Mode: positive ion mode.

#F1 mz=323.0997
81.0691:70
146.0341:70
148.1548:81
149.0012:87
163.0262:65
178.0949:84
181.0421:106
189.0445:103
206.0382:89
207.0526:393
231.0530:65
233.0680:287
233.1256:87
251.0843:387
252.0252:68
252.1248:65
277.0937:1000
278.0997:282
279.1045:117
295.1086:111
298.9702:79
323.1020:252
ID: Likely metal adduct ion. Confidence 0.51. RT 1.7 min.

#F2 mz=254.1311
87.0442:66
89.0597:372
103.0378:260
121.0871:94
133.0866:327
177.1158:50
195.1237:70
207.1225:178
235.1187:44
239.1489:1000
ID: No confident match or formula. RT 1.8 min.

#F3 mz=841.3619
86.0317:103
127.0401:92
142.8640:95
143.0704:1000 C7H11O3+
185.0590:74 C12H9O2+
203.0889:166
221.1028:609 C9H17O6+
222.2261:98
270.8955:74
279.1466:87
323.8997:98
334.0786:79
441.1505:113 C31H21O3+
441.2032:113 C29H29O4+
474.9232:82
509.9402:79
549.9471:79
573.5349:77
644.0024:119
674.9689:92
695.1525:74
766.1437:74
ID: Ion formula probably C44H57O16+. Confidence 0.58. RT 1.9 min.

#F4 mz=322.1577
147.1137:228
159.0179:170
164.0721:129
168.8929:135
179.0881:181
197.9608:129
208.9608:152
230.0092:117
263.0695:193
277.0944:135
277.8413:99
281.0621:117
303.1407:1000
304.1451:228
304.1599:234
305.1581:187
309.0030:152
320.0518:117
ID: Tentative formulas, best first: C16H24N3O2S+ (score 0.11, explains 24%). RT 1.9 min.

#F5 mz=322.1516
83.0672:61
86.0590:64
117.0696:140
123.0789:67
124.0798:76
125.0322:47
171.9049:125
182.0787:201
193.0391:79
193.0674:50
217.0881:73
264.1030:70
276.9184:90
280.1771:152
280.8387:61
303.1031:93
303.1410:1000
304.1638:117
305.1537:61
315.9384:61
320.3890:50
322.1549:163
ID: Low-mass fragments fit 117.0696 C9H9+, 86.0590 C4H8NO+. RT 2.0 min.

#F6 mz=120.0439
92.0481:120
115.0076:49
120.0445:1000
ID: Ion formula probably C7H6NO+. A better scan would help confirm this. RT 2.1 min.

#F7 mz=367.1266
163.0246:127
189.0447:69
207.0550:92 C13H7N2O+ (C7H12O4 lost)
215.0231:45
233.0714:114 C15H9N2O+ (C5H10O4 lost)
251.0797:166 C15H11N2O2+ (C5H8O3 lost)
277.0989:241
278.0927:44
321.1210:1000 C19H17N2O3+ (CH2O2 lost)
322.1226:145
323.1268:85
ID: Ion formula probably C20H19N2O5+. A better scan would help confirm this. Confidence 0.80. RT 2.1 min.

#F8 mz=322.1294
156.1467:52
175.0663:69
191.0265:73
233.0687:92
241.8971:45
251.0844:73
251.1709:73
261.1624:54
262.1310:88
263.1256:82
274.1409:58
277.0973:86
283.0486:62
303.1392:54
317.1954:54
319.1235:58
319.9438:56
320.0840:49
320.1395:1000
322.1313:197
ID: Ion formula probably C17H16N5O2+. A better scan would help confirm this. RT 2.1 min.

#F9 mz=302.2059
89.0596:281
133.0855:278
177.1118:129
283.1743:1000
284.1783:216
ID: Reads as magnesium adduct ion (MgC16H31O2Na+). Confidence 0.53. RT 2.1 min.

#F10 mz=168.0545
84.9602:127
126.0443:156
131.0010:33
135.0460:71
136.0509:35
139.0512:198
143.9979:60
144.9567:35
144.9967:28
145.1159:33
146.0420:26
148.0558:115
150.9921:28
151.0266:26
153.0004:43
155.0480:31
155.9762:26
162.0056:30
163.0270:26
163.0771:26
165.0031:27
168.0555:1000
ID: Losses from the precursor: NH3 to 151.0266, C2H2O to 126.0443. RT 2.2 min.

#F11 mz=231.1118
113.0980:77
130.0653:68 C9H8N+ (C4H7NO2 lost)
132.0796:148 C9H10N+ (C4H5NO2 lost)
154.0670:196
155.0666:74
156.0762:90
157.0776:77
158.0964:1000 C11H12N+ (C2H3NO2 lost)
159.1003:341
160.0152:87
167.0701:113
168.0824:164
170.0961:77 C12H12N+ (CH3NO2 lost)
171.1087:109
176.1010:109
188.0705:219 C11H10NO2+ (C2H5N lost)
189.0727:103
196.0797:109
198.9732:87
207.9633:103
214.0852:225 C13H12NO2+ (NH3 lost)
231.1137:560 C13H15N2O2+ (precursor)
ID: Ion C13H15N2O2+, likely [M+H]+ of C13H14N2O2; structure open. Confidence 0.80. RT 2.2 min.
Structure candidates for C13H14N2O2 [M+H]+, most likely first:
  Tetrahydroharman-3-carboxylic acid, CC1NC(C(=O)O)Cc2c1[nH]c1ccccc21 21%
  something else 79%

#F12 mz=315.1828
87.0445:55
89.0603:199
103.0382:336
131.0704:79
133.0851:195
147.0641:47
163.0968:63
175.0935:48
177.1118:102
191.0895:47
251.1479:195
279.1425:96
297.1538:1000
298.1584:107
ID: Reads as magnesium adduct ion (MgC15H31O3S+). Confidence 0.50. RT 2.2 min.

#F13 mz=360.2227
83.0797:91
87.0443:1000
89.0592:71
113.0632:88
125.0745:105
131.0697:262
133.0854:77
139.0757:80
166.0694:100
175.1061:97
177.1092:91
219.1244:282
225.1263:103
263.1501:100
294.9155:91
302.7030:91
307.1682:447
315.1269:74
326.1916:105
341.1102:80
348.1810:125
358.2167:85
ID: Low-mass fragments fit 89.0592 C4H9O2+, 87.0443 C4H7O2+. RT 2.2 min.

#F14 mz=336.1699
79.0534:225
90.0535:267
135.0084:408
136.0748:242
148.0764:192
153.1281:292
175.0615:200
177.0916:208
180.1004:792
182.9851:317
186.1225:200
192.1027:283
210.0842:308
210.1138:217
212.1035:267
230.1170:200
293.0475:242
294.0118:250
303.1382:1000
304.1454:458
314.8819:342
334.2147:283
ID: Ion formula probably C20H22N3O2+. A better scan would help confirm this. RT 2.2 min.

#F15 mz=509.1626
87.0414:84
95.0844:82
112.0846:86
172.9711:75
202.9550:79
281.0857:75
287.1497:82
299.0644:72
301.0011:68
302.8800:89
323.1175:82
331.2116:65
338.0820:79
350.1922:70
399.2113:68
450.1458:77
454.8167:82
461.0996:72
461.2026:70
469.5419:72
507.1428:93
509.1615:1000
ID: Ion formula probably C22H30NaO12+. A better scan would help confirm this. RT 2.3 min.

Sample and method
Sample origin: Homo sapiens
Acquired on: maXis
Study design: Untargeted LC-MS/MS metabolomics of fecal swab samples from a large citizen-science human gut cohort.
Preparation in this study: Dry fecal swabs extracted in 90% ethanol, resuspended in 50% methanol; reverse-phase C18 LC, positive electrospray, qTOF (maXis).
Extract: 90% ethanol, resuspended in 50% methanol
Clinical group: healthy
Material: feces
Study: AmericanGut3K dataset
